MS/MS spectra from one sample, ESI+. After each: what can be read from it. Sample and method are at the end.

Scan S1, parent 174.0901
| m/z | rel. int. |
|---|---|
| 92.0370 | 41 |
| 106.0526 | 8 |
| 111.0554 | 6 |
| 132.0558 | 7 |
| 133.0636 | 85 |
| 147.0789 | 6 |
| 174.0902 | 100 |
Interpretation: By mass alone: 132.0558 C7H6N3+. It comes off at 12.2 min.

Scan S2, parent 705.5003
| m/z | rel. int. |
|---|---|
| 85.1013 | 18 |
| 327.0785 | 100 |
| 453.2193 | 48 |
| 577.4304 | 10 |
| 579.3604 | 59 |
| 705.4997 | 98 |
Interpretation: Best ion formula, uncertain: C45H70O4P+. Likely class: Organic phosphoric acids and derivatives. Confidence 0.67. It comes off at 12.3 min.
Fragment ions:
- 85.1013 C6H13+
- 327.0785 C18H16O4P+
- 453.2193 C27H34O4P+
- 579.3604 C36H52O4P+
- 705.4997 C45H70O4P+ (precursor)
Structure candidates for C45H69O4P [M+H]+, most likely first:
- tris(2-nonylphenyl) phosphate, CCCCCCCCCc1ccccc1OP(=O)(Oc1ccccc1CCCCCCCCC)Oc1ccccc1CCCCCCCCC: 0.09
- tris[2-(7-methyloctyl)phenyl] phosphate, CC(C)CCCCCCc1ccccc1OP(=O)(Oc1ccccc1CCCCCCC(C)C)Oc1ccccc1CCCCCCC(C)C: 0.07
- tris(4-nonylphenyl) phosphate, CCCCCCCCCc1ccc(OP(=O)(Oc2ccc(CCCCCCCCC)cc2)Oc2ccc(CCCCCCCCC)cc2)cc1: 0.07
- CCCCCCC(C)(C)c1ccc(OP(=O)(Oc2ccc(C(C)(C)CCCCCC)cc2)Oc2ccc(C(C)(C)CCCCCC)cc2)cc1 (in silico): 0.04
- none of these: 0.73

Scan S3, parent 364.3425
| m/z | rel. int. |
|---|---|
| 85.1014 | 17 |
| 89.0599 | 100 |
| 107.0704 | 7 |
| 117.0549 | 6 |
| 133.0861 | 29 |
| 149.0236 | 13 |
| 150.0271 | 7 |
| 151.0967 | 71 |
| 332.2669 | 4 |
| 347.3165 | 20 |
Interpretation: [M+NH4]+ of C20H42O4; a weak lead is 2-[2-(2-tetradecoxyethoxy)ethoxy]ethanol, CCCCCCCCCCCCCCOCCOCCOCCO or something close to it. Likely class: Organooxygen compounds. Confidence 0.53. It comes off at 11.4 min.
Fragment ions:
- 85.1014 C6H13+
- 107.0704 C4H11O3+
- 117.0549 C5H9O3+
- 151.0967 C6H15O4+
- 347.3165 C20H43O4+ (NH3 lost)
Structure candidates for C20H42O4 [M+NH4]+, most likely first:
- 2-[2-(2-tetradecoxyethoxy)ethoxy]ethanol, CCCCCCCCCCCCCCOCCOCCOCCO: 0.45
- none of these: 0.55

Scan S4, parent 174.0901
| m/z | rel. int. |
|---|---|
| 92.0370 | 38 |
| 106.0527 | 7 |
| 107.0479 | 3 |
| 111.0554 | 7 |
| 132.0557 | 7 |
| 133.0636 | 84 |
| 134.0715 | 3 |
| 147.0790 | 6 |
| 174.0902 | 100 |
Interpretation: By mass alone: 132.0557 C7H6N3+. It comes off at 12.3 min.

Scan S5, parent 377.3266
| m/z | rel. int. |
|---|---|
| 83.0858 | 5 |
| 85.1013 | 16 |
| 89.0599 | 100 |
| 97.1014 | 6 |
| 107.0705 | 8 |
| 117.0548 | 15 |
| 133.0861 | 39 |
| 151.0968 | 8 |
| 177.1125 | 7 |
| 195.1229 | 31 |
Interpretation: [M+H]+ of C21H44O5; a weak lead is 2-[2-[2-(2-tridecoxyethoxy)ethoxy]ethoxy]ethanol, CCCCCCCCCCCCCOCCOCCOCCOCCO or something close to it. Likely class: Organooxygen compounds. Confidence 0.60. It comes off at 11.1 min.
Fragment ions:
- 83.0858 C6H11+
- 85.1013 C6H13+
- 97.1014 C7H13+
- 107.0705 C4H11O3+
- 117.0548 C5H9O3+
- 151.0968 C6H15O4+
- 195.1229 C8H19O5+
Structure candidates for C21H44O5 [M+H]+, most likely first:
- 2-[2-[2-(2-tridecoxyethoxy)ethoxy]ethoxy]ethanol, CCCCCCCCCCCCCOCCOCCOCCOCCO: 0.60
- none of these: 0.40

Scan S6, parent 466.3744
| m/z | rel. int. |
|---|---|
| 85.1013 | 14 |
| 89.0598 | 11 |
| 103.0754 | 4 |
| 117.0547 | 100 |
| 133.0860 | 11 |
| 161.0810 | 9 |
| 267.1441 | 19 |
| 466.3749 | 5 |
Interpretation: [M+NH4]+ of C24H48O7; a weak lead is CCCCCCCCCCCCCOCCOCCOCCOCCOCC(=O)OC or something close to it. Likely class: Carboxylic acids and derivatives. Confidence 0.62. It comes off at 11.1 min.
Fragment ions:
- 85.1013 C6H13+
- 117.0547 C5H9O3+
- 161.0810 C7H13O4+
- 267.1441 C11H23O7+
- 466.3749 C24H52NO7+ (precursor)
Structure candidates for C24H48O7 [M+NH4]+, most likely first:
- CCCCCCCCCCCCCOCCOCCOCCOCCOCC(=O)OC: 0.62
- none of these: 0.38

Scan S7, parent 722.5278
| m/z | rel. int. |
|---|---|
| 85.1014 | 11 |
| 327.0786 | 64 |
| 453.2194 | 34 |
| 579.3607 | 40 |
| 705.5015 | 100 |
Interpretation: Best ion formula, uncertain: C45H73NO4P+. Confidence 0.51. It comes off at 11.9 min.
Fragment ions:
- 85.1014 C6H13+
- 327.0786 C18H16O4P+
- 453.2194 C27H34O4P+
- 579.3607 C36H52O4P+
- 705.5015 C45H70O4P+ (NH3 lost)
Structure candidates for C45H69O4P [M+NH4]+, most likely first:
- tris(4-nonylphenyl) phosphate, CCCCCCCCCc1ccc(OP(=O)(Oc2ccc(CCCCCCCCC)cc2)Oc2ccc(CCCCCCCCC)cc2)cc1: 0.20
- tris(2-nonylphenyl) phosphate, CCCCCCCCCc1ccccc1OP(=O)(Oc1ccccc1CCCCCCCCC)Oc1ccccc1CCCCCCCCC: 0.05
- (3-nonylphenyl) bis(4-nonylphenyl) phosphate, CCCCCCCCCc1ccc(OP(=O)(Oc2ccc(CCCCCCCCC)cc2)Oc2cccc(CCCCCCCCC)c2)cc1: 0.03
- CC(C)CCCCCCc1ccc(OP(=O)(Oc2ccc(CCCCCCC(C)C)cc2)Oc2ccc(CCCCCCC(C)C)cc2)cc1 (in silico): 0.03
- none of these: 0.69

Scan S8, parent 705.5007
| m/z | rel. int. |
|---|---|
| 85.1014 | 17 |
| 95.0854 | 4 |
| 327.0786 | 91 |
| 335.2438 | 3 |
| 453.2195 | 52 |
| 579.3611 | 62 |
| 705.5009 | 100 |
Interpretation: Best ion formula, uncertain: C45H70O4P+. Confidence 0.67. It comes off at 11.8 min.
Fragment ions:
- 85.1014 C6H13+
- 327.0786 C18H16O4P+
- 453.2195 C27H34O4P+
- 579.3611 C36H52O4P+
- 705.5009 C45H70O4P+ (precursor)
Structure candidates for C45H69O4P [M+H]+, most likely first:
- tris(2-nonylphenyl) phosphate, CCCCCCCCCc1ccccc1OP(=O)(Oc1ccccc1CCCCCCCCC)Oc1ccccc1CCCCCCCCC: 0.09
- tris[2-(7-methyloctyl)phenyl] phosphate, CC(C)CCCCCCc1ccccc1OP(=O)(Oc1ccccc1CCCCCCC(C)C)Oc1ccccc1CCCCCCC(C)C: 0.07
- tris(4-nonylphenyl) phosphate, CCCCCCCCCc1ccc(OP(=O)(Oc2ccc(CCCCCCCCC)cc2)Oc2ccc(CCCCCCCCC)cc2)cc1: 0.07
- CCCCCCC(C)(C)c1ccc(OP(=O)(Oc2ccc(C(C)(C)CCCCCC)cc2)Oc2ccc(C(C)(C)CCCCCC)cc2)cc1 (in silico): 0.04
- none of these: 0.73

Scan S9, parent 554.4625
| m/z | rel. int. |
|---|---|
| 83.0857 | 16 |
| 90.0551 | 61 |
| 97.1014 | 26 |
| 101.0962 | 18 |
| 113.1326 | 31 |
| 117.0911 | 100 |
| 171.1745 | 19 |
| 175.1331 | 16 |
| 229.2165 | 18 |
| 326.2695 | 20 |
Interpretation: Ion formula C29H64NO8+; adduct and structure open. Likely class: Organooxygen compounds. A better scan would help confirm this. Confidence 0.94. It comes off at 11.4 min.
Fragment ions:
- 83.0857 C6H11+
- 97.1014 C7H13+
- 101.0962 C6H13O+
- 113.1326 C8H17+
- 117.0911 C6H13O2+
- 171.1745 C11H23O+
- 175.1331 C9H19O3+
- 229.2165 C14H29O2+

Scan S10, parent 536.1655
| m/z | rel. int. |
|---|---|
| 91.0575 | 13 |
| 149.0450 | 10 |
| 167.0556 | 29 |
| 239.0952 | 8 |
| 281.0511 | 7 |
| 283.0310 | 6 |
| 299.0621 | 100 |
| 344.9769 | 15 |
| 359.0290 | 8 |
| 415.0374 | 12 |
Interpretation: Reads as siloxane background ion. Confidence 0.95. It comes off at 12.2 min.

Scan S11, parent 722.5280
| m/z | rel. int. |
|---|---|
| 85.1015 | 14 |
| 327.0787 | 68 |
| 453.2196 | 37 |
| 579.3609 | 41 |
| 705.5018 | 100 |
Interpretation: Best ion formula, uncertain: C45H73NO4P+. Confidence 0.51. It comes off at 12.0 min.
Fragment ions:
- 85.1015 C6H13+
- 327.0787 C18H16O4P+
- 453.2196 C27H34O4P+
- 579.3609 C36H52O4P+
- 705.5018 C45H70O4P+ (NH3 lost)
Structure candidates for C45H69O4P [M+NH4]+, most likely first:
- tris(4-nonylphenyl) phosphate, CCCCCCCCCc1ccc(OP(=O)(Oc2ccc(CCCCCCCCC)cc2)Oc2ccc(CCCCCCCCC)cc2)cc1: 0.20
- tris(2-nonylphenyl) phosphate, CCCCCCCCCc1ccccc1OP(=O)(Oc1ccccc1CCCCCCCCC)Oc1ccccc1CCCCCCCCC: 0.05
- (3-nonylphenyl) bis(4-nonylphenyl) phosphate, CCCCCCCCCc1ccc(OP(=O)(Oc2ccc(CCCCCCCCC)cc2)Oc2cccc(CCCCCCCCC)c2)cc1: 0.03
- CC(C)CCCCCCc1ccc(OP(=O)(Oc2ccc(CCCCCCC(C)C)cc2)Oc2ccc(CCCCCCC(C)C)cc2)cc1 (in silico): 0.03
- none of these: 0.69

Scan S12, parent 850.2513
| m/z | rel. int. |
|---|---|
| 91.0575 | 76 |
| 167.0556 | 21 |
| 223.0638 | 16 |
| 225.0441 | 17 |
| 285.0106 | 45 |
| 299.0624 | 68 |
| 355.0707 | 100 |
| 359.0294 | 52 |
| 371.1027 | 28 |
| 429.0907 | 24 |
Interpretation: Reads as siloxane background ion. Confidence 0.95. It comes off at 11.7 min.

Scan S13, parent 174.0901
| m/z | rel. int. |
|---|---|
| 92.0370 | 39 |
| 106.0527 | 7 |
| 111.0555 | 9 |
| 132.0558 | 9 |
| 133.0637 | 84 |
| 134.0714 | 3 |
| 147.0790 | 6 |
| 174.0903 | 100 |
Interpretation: By mass alone: 132.0558 C7H6N3+. It comes off at 11.5 min.

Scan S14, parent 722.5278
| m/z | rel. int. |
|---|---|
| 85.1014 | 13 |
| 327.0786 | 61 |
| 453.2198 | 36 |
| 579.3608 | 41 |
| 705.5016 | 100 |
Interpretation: Best ion formula, uncertain: C45H73NO4P+. Confidence 0.51. It comes off at 11.8 min.
Fragment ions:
- 85.1014 C6H13+
- 327.0786 C18H16O4P+
- 453.2198 C27H34O4P+
- 579.3608 C36H52O4P+
- 705.5016 C45H70O4P+ (NH3 lost)
Structure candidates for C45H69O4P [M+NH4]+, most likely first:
- tris(4-nonylphenyl) phosphate, CCCCCCCCCc1ccc(OP(=O)(Oc2ccc(CCCCCCCCC)cc2)Oc2ccc(CCCCCCCCC)cc2)cc1: 0.20
- tris(2-nonylphenyl) phosphate, CCCCCCCCCc1ccccc1OP(=O)(Oc1ccccc1CCCCCCCCC)Oc1ccccc1CCCCCCCCC: 0.05
- (3-nonylphenyl) bis(4-nonylphenyl) phosphate, CCCCCCCCCc1ccc(OP(=O)(Oc2ccc(CCCCCCCCC)cc2)Oc2cccc(CCCCCCCCC)c2)cc1: 0.03
- CC(C)CCCCCCc1ccc(OP(=O)(Oc2ccc(CCCCCCC(C)C)cc2)Oc2ccc(CCCCCCC(C)C)cc2)cc1 (in silico): 0.03
- none of these: 0.69

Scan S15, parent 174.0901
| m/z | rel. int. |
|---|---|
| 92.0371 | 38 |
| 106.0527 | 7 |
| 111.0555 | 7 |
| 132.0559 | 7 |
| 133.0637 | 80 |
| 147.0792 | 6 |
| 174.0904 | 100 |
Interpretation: By mass alone: 132.0559 C7H6N3+. It comes off at 12.1 min.

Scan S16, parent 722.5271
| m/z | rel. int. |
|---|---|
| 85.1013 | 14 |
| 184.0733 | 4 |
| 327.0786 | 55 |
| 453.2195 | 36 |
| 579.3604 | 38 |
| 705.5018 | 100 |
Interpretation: Best ion formula, uncertain: C45H73NO4P+. Confidence 0.51. It comes off at 11.6 min.
Fragment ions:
- 85.1013 C6H13+
- 327.0786 C18H16O4P+
- 453.2195 C27H34O4P+
- 579.3604 C36H52O4P+
- 705.5018 C45H70O4P+ (NH3 lost)
Structure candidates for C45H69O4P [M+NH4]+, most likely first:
- tris(4-nonylphenyl) phosphate, CCCCCCCCCc1ccc(OP(=O)(Oc2ccc(CCCCCCCCC)cc2)Oc2ccc(CCCCCCCCC)cc2)cc1: 0.20
- tris(2-nonylphenyl) phosphate, CCCCCCCCCc1ccccc1OP(=O)(Oc1ccccc1CCCCCCCCC)Oc1ccccc1CCCCCCCCC: 0.05
- (3-nonylphenyl) bis(4-nonylphenyl) phosphate, CCCCCCCCCc1ccc(OP(=O)(Oc2ccc(CCCCCCCCC)cc2)Oc2cccc(CCCCCCCCC)c2)cc1: 0.03
- CC(C)CCCCCCc1ccc(OP(=O)(Oc2ccc(CCCCCCC(C)C)cc2)Oc2ccc(CCCCCCC(C)C)cc2)cc1 (in silico): 0.03
- none of these: 0.69

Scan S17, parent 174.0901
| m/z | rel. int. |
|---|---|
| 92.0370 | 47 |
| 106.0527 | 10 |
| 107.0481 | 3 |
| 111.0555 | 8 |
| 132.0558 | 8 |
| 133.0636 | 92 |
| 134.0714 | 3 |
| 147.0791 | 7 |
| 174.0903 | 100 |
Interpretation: By mass alone: 132.0558 C7H6N3+. It comes off at 11.4 min.

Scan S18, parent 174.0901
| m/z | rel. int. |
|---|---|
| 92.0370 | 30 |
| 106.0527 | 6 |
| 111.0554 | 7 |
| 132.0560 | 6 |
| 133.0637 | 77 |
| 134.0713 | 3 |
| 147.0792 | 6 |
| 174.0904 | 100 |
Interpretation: By mass alone: 132.0560 C7H6N3+. It comes off at 11.9 min.

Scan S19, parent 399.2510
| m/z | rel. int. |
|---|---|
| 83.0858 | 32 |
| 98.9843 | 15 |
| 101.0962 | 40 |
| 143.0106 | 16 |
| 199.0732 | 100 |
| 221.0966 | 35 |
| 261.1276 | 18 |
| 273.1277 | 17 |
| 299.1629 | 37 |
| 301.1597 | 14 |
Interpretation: [M+H]+ of C18H39O7P; best candidate, uncertain: Tri(butoxyethyl)phosphate, CCCCOCCOP(=O)(OCCOCCCC)OCCOCCCC. Likely class: Organic phosphoric acids and derivatives. Confidence 0.62. It comes off at 12.0 min.
Fragment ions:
- 83.0858 C6H11+
- 98.9843 H4O4P+
- 101.0962 C6H13O+
- 143.0106 C2H8O5P+
- 199.0732 C6H16O5P+
- 299.1629 C12H28O6P+
Structure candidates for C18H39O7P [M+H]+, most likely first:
- Tri(butoxyethyl)phosphate, CCCCOCCOP(=O)(OCCOCCCC)OCCOCCCC: 0.62
- tris(3-hydroxyhexyl) phosphate, CCCC(O)CCOP(=O)(OCCC(O)CCC)OCCC(O)CCC: 0.05
- tris[1-(2-methylpropoxy)ethyl] phosphate, CC(C)COC(C)OP(=O)(OC(C)OCC(C)C)OC(C)OCC(C)C: 0.04
- none of these: 0.29

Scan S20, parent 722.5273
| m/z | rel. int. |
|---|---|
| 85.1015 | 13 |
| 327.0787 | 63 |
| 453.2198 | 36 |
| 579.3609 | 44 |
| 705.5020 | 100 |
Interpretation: Best ion formula, uncertain: C45H73NO4P+. Confidence 0.51. It comes off at 12.1 min.
Fragment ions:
- 85.1015 C6H13+
- 327.0787 C18H16O4P+
- 453.2198 C27H34O4P+
- 579.3609 C36H52O4P+
- 705.5020 C45H70O4P+ (NH3 lost)
Structure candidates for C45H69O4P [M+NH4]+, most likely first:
- tris(4-nonylphenyl) phosphate, CCCCCCCCCc1ccc(OP(=O)(Oc2ccc(CCCCCCCCC)cc2)Oc2ccc(CCCCCCCCC)cc2)cc1: 0.20
- tris(2-nonylphenyl) phosphate, CCCCCCCCCc1ccccc1OP(=O)(Oc1ccccc1CCCCCCCCC)Oc1ccccc1CCCCCCCCC: 0.05
- (3-nonylphenyl) bis(4-nonylphenyl) phosphate, CCCCCCCCCc1ccc(OP(=O)(Oc2ccc(CCCCCCCCC)cc2)Oc2cccc(CCCCCCCCC)c2)cc1: 0.03
- CC(C)CCCCCCc1ccc(OP(=O)(Oc2ccc(CCCCCCC(C)C)cc2)Oc2ccc(CCCCCCC(C)C)cc2)cc1 (in silico): 0.03
- none of these: 0.69

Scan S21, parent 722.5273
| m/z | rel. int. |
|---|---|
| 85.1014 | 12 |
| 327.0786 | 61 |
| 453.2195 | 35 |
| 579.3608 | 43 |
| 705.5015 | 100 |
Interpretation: Best ion formula, uncertain: C45H73NO4P+. Confidence 0.51. It comes off at 12.3 min.
Fragment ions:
- 85.1014 C6H13+
- 327.0786 C18H16O4P+
- 453.2195 C27H34O4P+
- 579.3608 C36H52O4P+
- 705.5015 C45H70O4P+ (NH3 lost)
Structure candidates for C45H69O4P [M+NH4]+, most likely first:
- tris(4-nonylphenyl) phosphate, CCCCCCCCCc1ccc(OP(=O)(Oc2ccc(CCCCCCCCC)cc2)Oc2ccc(CCCCCCCCC)cc2)cc1: 0.20
- tris(2-nonylphenyl) phosphate, CCCCCCCCCc1ccccc1OP(=O)(Oc1ccccc1CCCCCCCCC)Oc1ccccc1CCCCCCCCC: 0.05
- (3-nonylphenyl) bis(4-nonylphenyl) phosphate, CCCCCCCCCc1ccc(OP(=O)(Oc2ccc(CCCCCCCCC)cc2)Oc2cccc(CCCCCCCCC)c2)cc1: 0.03
- CC(C)CCCCCCc1ccc(OP(=O)(Oc2ccc(CCCCCCC(C)C)cc2)Oc2ccc(CCCCCCC(C)C)cc2)cc1 (in silico): 0.03
- none of these: 0.69

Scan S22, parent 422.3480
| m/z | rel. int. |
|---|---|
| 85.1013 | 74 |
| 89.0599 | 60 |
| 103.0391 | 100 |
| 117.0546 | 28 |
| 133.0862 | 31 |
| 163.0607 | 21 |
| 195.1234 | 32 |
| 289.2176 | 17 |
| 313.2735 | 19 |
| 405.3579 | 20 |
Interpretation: Best ion formula, uncertain: C22H48NO6+. Confidence 0.67. It comes off at 11.5 min.
Fragment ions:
- 85.1013 C6H13+
- 103.0391 C4H7O3+
- 117.0546 C5H9O3+
- 163.0607 C6H11O5+
- 195.1234 C8H19O5+
- 313.2735 C19H37O3+

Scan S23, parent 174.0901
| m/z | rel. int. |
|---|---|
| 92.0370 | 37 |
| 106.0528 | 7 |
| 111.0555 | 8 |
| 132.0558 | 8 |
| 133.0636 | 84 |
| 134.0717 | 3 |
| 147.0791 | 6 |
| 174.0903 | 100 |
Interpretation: By mass alone: 132.0558 C7H6N3+. It comes off at 11.8 min.

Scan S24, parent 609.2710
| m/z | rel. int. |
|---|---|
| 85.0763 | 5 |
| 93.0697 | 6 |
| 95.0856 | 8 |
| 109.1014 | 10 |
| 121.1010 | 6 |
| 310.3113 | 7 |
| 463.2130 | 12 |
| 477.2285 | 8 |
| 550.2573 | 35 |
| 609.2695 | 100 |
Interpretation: Best ion formula, uncertain: C35H37N4O6+. Confidence 0.68. It comes off at 11.5 min.
Fragment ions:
- 85.0763 C4H9N2+
- 93.0697 C7H9+
- 95.0856 C7H11+
- 109.1014 C8H13+
- 121.1010 C9H13+
- 463.2130 C29H27N4O2+
- 609.2695 C35H37N4O6+ (precursor)
Structure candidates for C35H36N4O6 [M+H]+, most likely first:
- C=Cc1c2[nH]c(c1C)C=C1NC(=C3c4[nH]c(c(C)c4C(=O)C3C3O[O+]3C)C=c3[n-]c(c(C=O)c3CC)=C2)C(CCC(=O)O)C1C: 0.17
- none of these: 0.83

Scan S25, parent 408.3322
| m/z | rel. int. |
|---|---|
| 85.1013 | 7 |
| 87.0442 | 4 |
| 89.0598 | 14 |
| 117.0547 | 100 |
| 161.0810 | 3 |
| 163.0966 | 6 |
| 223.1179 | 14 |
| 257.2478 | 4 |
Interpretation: Likely methyl 2-[2-[2-(2-dodecoxyethoxy)ethoxy]ethoxy]acetate, CCCCCCCCCCCCOCCOCCOCCOCC(=O)OC or a close isomer (C21H42O6, [M+NH4]+). Likely class: Carboxylic acids and derivatives. Confidence 0.73. It comes off at 11.2 min.
Fragment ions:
- 85.1013 C6H13+
- 87.0442 C4H7O2+
- 117.0547 C5H9O3+
- 163.0966 C7H15O4+
- 223.1179 C9H19O6+
Structure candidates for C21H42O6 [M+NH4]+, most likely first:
- methyl 2-[2-[2-(2-dodecoxyethoxy)ethoxy]ethoxy]acetate, CCCCCCCCCCCCOCCOCCOCCOCC(=O)OC: 0.73
- none of these: 0.27

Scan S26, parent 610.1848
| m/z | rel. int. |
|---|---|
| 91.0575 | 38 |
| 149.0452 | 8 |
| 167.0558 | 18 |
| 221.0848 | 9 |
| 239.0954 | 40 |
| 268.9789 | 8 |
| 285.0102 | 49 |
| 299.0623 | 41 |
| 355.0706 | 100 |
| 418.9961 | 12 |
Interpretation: Reads as siloxane background ion. Confidence 0.95. It comes off at 12.2 min.

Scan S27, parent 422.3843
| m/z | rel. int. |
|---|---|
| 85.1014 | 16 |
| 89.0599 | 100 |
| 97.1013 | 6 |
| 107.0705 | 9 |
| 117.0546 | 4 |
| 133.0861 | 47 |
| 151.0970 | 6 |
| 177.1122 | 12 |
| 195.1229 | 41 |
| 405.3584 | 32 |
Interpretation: [M+NH4]+ of C23H48O5; a weak lead is 2-[2-[2-(2-pentadecoxyethoxy)ethoxy]ethoxy]ethanol, CCCCCCCCCCCCCCCOCCOCCOCCOCCO or something close to it. Likely class: Organooxygen compounds. Confidence 0.51. It comes off at 11.6 min.
Fragment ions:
- 85.1014 C6H13+
- 97.1013 C7H13+
- 107.0705 C4H11O3+
- 117.0546 C5H9O3+
- 151.0970 C6H15O4+
- 195.1229 C8H19O5+
- 405.3584 C23H49O5+ (NH3 lost)
Structure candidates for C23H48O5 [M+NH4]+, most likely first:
- 2-[2-[2-(2-pentadecoxyethoxy)ethoxy]ethoxy]ethanol, CCCCCCCCCCCCCCCOCCOCCOCCOCCO: 0.51
- none of these: 0.49

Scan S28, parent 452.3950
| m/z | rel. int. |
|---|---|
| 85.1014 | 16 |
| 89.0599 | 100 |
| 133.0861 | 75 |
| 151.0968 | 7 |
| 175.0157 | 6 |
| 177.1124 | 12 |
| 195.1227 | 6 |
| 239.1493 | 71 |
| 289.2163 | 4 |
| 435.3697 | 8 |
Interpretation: [M+NH4]+ of C24H50O6; a weak lead is CCCCCCCCCCCCCCOCCOCCOCCOCCOCCO or something close to it. Likely class: Organooxygen compounds. Confidence 0.52. It comes off at 11.3 min.
Fragment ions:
- 85.1014 C6H13+
- 151.0968 C6H15O4+
- 195.1227 C8H19O5+
- 239.1493 C10H23O6+
- 435.3697 C24H51O6+ (NH3 lost)
Structure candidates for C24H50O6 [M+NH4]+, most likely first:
- CCCCCCCCCCCCCCOCCOCCOCCOCCOCCO: 0.43
- none of these: 0.57

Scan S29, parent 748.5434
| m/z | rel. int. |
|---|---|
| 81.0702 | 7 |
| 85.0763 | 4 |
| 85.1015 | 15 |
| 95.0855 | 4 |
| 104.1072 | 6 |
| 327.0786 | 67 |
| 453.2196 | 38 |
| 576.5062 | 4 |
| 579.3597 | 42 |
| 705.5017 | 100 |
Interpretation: By mass alone: 104.1072 C5H14NO+, 85.1015 C6H13+, 81.0702 C6H9+. Ranked ion formulas (unconfirmed): C47H75NO4P+ (88% of fragment height). It comes off at 12.0 min.

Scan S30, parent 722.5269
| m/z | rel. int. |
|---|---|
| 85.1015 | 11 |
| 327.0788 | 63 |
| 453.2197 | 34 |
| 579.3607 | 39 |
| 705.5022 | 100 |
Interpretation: Best ion formula, uncertain: C45H73NO4P+. Confidence 0.51. It comes off at 12.2 min.
Fragment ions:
- 85.1015 C6H13+
- 327.0788 C18H16O4P+
- 453.2197 C27H34O4P+
- 579.3607 C36H52O4P+
- 705.5022 C45H70O4P+ (NH3 lost)
Structure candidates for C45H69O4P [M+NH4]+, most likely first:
- tris(4-nonylphenyl) phosphate, CCCCCCCCCc1ccc(OP(=O)(Oc2ccc(CCCCCCCCC)cc2)Oc2ccc(CCCCCCCCC)cc2)cc1: 0.20
- tris(2-nonylphenyl) phosphate, CCCCCCCCCc1ccccc1OP(=O)(Oc1ccccc1CCCCCCCCC)Oc1ccccc1CCCCCCCCC: 0.05
- (3-nonylphenyl) bis(4-nonylphenyl) phosphate, CCCCCCCCCc1ccc(OP(=O)(Oc2ccc(CCCCCCCCC)cc2)Oc2cccc(CCCCCCCCC)c2)cc1: 0.03
- CC(C)CCCCCCc1ccc(OP(=O)(Oc2ccc(CCCCCCC(C)C)cc2)Oc2ccc(CCCCCCC(C)C)cc2)cc1 (in silico): 0.03
- none of these: 0.69

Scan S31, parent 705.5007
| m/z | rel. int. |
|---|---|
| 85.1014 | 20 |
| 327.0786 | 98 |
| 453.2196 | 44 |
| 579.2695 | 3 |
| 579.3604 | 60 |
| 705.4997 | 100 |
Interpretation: Best ion formula, uncertain: C45H70O4P+. Confidence 0.67. It comes off at 11.7 min.
Fragment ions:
- 85.1014 C6H13+
- 327.0786 C18H16O4P+
- 453.2196 C27H34O4P+
- 579.3604 C36H52O4P+
- 705.4997 C45H70O4P+ (precursor)
Structure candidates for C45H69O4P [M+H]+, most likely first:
- tris(2-nonylphenyl) phosphate, CCCCCCCCCc1ccccc1OP(=O)(Oc1ccccc1CCCCCCCCC)Oc1ccccc1CCCCCCCCC: 0.09
- tris[2-(7-methyloctyl)phenyl] phosphate, CC(C)CCCCCCc1ccccc1OP(=O)(Oc1ccccc1CCCCCCC(C)C)Oc1ccccc1CCCCCCC(C)C: 0.07
- tris(4-nonylphenyl) phosphate, CCCCCCCCCc1ccc(OP(=O)(Oc2ccc(CCCCCCCCC)cc2)Oc2ccc(CCCCCCCCC)cc2)cc1: 0.07
- CCCCCCC(C)(C)c1ccc(OP(=O)(Oc2ccc(C(C)(C)CCCCCC)cc2)Oc2ccc(C(C)(C)CCCCCC)cc2)cc1 (in silico): 0.04
- none of these: 0.73

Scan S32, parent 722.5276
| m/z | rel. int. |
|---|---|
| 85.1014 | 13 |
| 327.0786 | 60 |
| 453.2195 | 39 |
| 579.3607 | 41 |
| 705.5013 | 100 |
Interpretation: Best ion formula, uncertain: C45H73NO4P+. Confidence 0.51. It comes off at 11.7 min.
Fragment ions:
- 85.1014 C6H13+
- 327.0786 C18H16O4P+
- 453.2195 C27H34O4P+
- 579.3607 C36H52O4P+
- 705.5013 C45H70O4P+ (NH3 lost)
Structure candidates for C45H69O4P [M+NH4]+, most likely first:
- tris(4-nonylphenyl) phosphate, CCCCCCCCCc1ccc(OP(=O)(Oc2ccc(CCCCCCCCC)cc2)Oc2ccc(CCCCCCCCC)cc2)cc1: 0.20
- tris(2-nonylphenyl) phosphate, CCCCCCCCCc1ccccc1OP(=O)(Oc1ccccc1CCCCCCCCC)Oc1ccccc1CCCCCCCCC: 0.05
- (3-nonylphenyl) bis(4-nonylphenyl) phosphate, CCCCCCCCCc1ccc(OP(=O)(Oc2ccc(CCCCCCCCC)cc2)Oc2cccc(CCCCCCCCC)c2)cc1: 0.03
- CC(C)CCCCCCc1ccc(OP(=O)(Oc2ccc(CCCCCCC(C)C)cc2)Oc2ccc(CCCCCCC(C)C)cc2)cc1 (in silico): 0.03
- none of these: 0.69

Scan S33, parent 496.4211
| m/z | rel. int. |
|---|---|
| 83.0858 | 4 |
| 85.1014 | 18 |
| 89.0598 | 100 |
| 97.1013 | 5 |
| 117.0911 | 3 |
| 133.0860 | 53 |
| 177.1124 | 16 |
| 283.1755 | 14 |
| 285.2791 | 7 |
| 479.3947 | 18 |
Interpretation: [M+NH4]+ of C26H54O7; a weak lead is 3,6,9,12,15,18-Hexaoxadotriacontan-1-ol, CCCCCCCCCCCCCCOCCOCCOCCOCCOCCOCCO or something close to it. Likely class: Organooxygen compounds. Confidence 0.52. It comes off at 11.3 min.
Fragment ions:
- 85.1014 C6H13+
- 97.1013 C7H13+
- 283.1755 C12H27O7+
- 479.3947 C26H55O7+ (NH3 lost)
Structure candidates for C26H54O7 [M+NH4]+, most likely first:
- 3,6,9,12,15,18-Hexaoxadotriacontan-1-ol, CCCCCCCCCCCCCCOCCOCCOCCOCCOCCOCCO: 0.46
- none of these: 0.54

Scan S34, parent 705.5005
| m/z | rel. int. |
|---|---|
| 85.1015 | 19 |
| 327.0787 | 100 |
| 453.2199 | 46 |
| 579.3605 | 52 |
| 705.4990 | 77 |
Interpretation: Best ion formula, uncertain: C45H70O4P+. Confidence 0.67. It comes off at 12.2 min.
Fragment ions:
- 85.1015 C6H13+
- 327.0787 C18H16O4P+
- 453.2199 C27H34O4P+
- 579.3605 C36H52O4P+
- 705.4990 C45H70O4P+ (precursor)
Structure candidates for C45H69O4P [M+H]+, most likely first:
- tris(2-nonylphenyl) phosphate, CCCCCCCCCc1ccccc1OP(=O)(Oc1ccccc1CCCCCCCCC)Oc1ccccc1CCCCCCCCC: 0.09
- tris[2-(7-methyloctyl)phenyl] phosphate, CC(C)CCCCCCc1ccccc1OP(=O)(Oc1ccccc1CCCCCCC(C)C)Oc1ccccc1CCCCCCC(C)C: 0.07
- tris(4-nonylphenyl) phosphate, CCCCCCCCCc1ccc(OP(=O)(Oc2ccc(CCCCCCCCC)cc2)Oc2ccc(CCCCCCCCC)cc2)cc1: 0.07
- CCCCCCC(C)(C)c1ccc(OP(=O)(Oc2ccc(C(C)(C)CCCCCC)cc2)Oc2ccc(C(C)(C)CCCCCC)cc2)cc1 (in silico): 0.04
- none of these: 0.73

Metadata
Source given for the study: environmental samples
Instrument: Q Exactive
Material: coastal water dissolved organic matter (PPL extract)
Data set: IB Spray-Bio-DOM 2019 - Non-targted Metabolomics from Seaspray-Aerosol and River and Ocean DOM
